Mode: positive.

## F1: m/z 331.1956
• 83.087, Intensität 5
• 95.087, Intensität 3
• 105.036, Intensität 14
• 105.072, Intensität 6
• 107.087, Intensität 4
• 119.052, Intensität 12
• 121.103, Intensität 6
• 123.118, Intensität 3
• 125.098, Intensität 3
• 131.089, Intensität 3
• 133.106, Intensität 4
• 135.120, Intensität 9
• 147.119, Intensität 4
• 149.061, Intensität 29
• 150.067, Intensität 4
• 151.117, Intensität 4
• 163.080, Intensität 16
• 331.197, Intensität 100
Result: Small ions: 123.118 C9H15+. Eluted at 379 s.

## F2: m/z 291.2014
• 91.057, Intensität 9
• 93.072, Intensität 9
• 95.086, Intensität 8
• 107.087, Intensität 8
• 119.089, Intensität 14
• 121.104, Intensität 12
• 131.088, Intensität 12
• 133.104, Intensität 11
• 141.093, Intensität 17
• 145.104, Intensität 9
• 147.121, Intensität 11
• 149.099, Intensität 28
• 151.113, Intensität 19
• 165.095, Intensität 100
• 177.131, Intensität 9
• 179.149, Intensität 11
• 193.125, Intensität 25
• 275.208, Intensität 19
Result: Unassigned. Eluted at 381 s.

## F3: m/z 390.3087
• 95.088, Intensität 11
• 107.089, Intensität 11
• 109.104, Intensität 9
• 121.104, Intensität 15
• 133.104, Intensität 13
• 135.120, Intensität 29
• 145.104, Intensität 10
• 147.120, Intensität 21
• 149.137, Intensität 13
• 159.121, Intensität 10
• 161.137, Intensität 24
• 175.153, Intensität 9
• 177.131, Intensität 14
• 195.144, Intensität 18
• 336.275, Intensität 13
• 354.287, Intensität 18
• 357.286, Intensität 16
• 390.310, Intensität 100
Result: Neutral losses: 2 H2O to 354.287, 3 H2O to 336.275. Eluted at 393 s.

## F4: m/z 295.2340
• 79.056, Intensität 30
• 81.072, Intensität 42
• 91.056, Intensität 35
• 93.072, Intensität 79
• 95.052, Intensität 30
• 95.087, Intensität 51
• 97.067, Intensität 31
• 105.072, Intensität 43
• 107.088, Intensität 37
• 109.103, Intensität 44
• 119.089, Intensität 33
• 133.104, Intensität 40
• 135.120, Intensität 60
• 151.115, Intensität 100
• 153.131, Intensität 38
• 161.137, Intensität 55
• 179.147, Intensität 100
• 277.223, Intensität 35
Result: Neutral losses: H2O to 277.223. Eluted at 397 s.

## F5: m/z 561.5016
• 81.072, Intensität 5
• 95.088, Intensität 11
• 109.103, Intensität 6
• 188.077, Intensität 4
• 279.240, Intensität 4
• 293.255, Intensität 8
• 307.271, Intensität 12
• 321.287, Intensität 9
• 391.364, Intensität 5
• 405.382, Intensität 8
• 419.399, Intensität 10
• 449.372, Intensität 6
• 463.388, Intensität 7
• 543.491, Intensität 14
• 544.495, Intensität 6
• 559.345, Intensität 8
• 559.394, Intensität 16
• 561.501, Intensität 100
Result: Neutral losses: H2O to 543.491. Eluted at 406 s.

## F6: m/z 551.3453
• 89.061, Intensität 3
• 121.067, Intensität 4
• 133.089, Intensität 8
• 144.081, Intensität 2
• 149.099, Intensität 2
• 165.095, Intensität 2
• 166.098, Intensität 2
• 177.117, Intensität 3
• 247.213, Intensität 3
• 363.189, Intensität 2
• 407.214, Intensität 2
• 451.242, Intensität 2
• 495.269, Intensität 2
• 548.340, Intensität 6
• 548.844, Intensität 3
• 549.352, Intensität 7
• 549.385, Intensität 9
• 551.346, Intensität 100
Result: Small ions: 166.098 C8H12N3O+, 144.081 C10H10N+. Eluted at 417 s.

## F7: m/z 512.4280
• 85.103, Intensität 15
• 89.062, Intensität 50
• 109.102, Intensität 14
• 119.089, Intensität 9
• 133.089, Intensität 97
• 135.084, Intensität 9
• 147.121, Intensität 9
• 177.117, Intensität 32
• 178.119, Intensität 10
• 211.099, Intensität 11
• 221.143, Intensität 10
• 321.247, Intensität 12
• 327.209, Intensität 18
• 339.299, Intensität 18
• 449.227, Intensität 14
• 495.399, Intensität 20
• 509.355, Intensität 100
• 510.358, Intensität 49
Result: Small ions: 109.102 C8H13+. Eluted at 418 s.

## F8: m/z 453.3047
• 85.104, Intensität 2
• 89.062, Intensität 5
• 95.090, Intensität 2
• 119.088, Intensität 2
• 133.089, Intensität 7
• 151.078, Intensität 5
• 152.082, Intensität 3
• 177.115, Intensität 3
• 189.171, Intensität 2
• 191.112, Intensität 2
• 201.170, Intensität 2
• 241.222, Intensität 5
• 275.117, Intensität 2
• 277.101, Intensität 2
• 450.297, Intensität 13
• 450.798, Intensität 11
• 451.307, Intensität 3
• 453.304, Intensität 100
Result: Small ions: 152.082 C7H10N3O+. Eluted at 425 s.

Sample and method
Organism or sample type: Mus musculus
Acquired on: impact
Study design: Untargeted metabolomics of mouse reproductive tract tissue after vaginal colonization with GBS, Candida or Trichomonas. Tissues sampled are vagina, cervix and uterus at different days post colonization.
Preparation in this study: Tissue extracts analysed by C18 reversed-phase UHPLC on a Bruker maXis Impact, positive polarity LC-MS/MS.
Sample metadata: method: C18 RP-UHPLC positive maXis Impact; material: vagina; treatment: Trichomonas colonization
Keywords: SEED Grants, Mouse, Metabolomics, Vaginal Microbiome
